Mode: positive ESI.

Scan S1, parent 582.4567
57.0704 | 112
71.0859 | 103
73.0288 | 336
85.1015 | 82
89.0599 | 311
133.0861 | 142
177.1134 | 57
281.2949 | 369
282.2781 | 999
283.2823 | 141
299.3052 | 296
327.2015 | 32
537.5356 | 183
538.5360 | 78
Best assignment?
Tentative composition C30H64NO9+. RT = 352 s.
Peak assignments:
57.0704 C4H9+
71.0859 C5H11+
73.0288 C3H5O2+
85.1015 C6H13+
89.0599 C4H9O2+
133.0861 C6H13O3+
177.1134 C8H17O4+
282.2781 C18H36NO+

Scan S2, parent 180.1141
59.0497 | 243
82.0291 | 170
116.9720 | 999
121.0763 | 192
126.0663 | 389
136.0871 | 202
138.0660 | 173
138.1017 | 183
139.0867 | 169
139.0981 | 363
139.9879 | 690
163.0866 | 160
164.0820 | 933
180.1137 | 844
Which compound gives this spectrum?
Tentative composition C9H14N3O+. RT = 352 s.
Peak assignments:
59.0497 C3H7O+ (loss of C6H7N3)
82.0291 C4H4NO+ (loss of C5H10N2)
121.0763 C7H9N2+ (loss of C2H5NO)
126.0663 C5H8N3O+ (loss of C4H6)
136.0871 C7H10N3+ (loss of C2H4O)
138.0660 C6H8N3O+ (loss of C3H6)
138.1017 C7H12N3+ (loss of C2H2O)
139.0867 C7H11N2O+ (loss of C2H3N)
163.0866 C9H11N2O+ (loss of NH3)
164.0820 C8H10N3O+ (loss of CH4)
180.1137 C9H14N3O+ precursor

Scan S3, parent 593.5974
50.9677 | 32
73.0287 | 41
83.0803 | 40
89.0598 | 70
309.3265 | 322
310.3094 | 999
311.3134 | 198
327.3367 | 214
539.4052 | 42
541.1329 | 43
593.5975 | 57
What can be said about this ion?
[M+H]+ of C38H76N2O2; probably CCCCCCCCCCCCCCCCCC(=O)NCCNC(=O)CCCCCCCCCCCCCCCCC or a near isomer. Likely class: Fatty Acyls. RT = 355 s.
Peak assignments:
73.0287 C3H5O2+
309.3265 C20H41N2+
310.3094 C20H40NO+
327.3367 C20H43N2O+
593.5975 C38H77N2O2+ precursor
Chance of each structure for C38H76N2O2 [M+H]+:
CCCCCCCCCCCCCCCCCC(=O)NCCNC(=O)CCCCCCCCCCCCCCCCC: 0.75
not listed: 0.25

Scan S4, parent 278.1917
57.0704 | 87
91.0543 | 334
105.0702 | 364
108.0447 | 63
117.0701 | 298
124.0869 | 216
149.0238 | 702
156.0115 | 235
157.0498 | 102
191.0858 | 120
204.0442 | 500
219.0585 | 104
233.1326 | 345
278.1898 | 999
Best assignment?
Ion formula C20H24N+; adduct and structure open. RT = 360 s

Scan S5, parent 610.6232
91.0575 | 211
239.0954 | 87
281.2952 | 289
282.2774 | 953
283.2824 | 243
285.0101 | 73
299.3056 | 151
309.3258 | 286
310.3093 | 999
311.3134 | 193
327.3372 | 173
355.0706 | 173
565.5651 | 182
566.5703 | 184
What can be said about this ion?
Neutral losses: C2H7N to 565.5651. Formula candidates: C38H80N3O2+ (score 0.09, explains 62%). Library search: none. RT = 362 s

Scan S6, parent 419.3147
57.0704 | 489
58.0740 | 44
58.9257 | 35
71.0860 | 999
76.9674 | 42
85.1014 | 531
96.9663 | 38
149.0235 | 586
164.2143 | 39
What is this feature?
Ion C26H43O4+, likely [M+H]+ of C26H42O4; structure open. Likely class: Benzene and substituted derivatives. RT = 363 s.
Peak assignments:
57.0704 C4H9+
71.0860 C5H11+
85.1014 C6H13+
149.0235 C8H5O3+
Chance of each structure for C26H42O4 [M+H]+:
Diisononyl phthalate, CC(C)CCCCCCOC(=O)c1ccccc1C(=O)OCCCCCCC(C)C: 0.30
Bis(3,5,5-trimethylhexyl) phthalate, CC(CCOC(=O)c1ccccc1C(=O)OCCC(C)CC(C)(C)C)CC(C)(C)C: 0.05
bis(2,4-dimethylheptyl) benzene-1,2-dicarboxylate, CCCC(C)CC(C)COC(=O)c1ccccc1C(=O)OCC(C)CC(C)CCC: 0.03
not listed: 0.62

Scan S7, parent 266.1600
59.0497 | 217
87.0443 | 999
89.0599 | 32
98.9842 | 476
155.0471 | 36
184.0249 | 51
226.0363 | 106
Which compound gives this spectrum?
Ion C11H24NO6+, likely [M+NH4]+ of C11H20O6; structure open. RT = 363 s.
Peak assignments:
59.0497 C3H7O+
87.0443 C4H7O2+ (loss of C7H17NO4)

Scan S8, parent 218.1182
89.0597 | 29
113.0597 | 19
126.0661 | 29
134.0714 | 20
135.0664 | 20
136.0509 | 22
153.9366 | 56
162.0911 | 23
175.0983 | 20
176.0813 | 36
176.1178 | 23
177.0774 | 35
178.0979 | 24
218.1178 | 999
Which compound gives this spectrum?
Tentative composition C13H16NO2+. RT = 366 s

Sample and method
MS platform: Q Exactive
Study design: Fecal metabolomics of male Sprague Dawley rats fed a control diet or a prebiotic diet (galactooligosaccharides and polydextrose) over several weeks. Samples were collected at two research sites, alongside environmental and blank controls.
Run type: standard
Material: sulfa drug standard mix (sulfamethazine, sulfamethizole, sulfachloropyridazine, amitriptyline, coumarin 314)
Study: ONR RatStudy
Tags: Sleep Deprivation
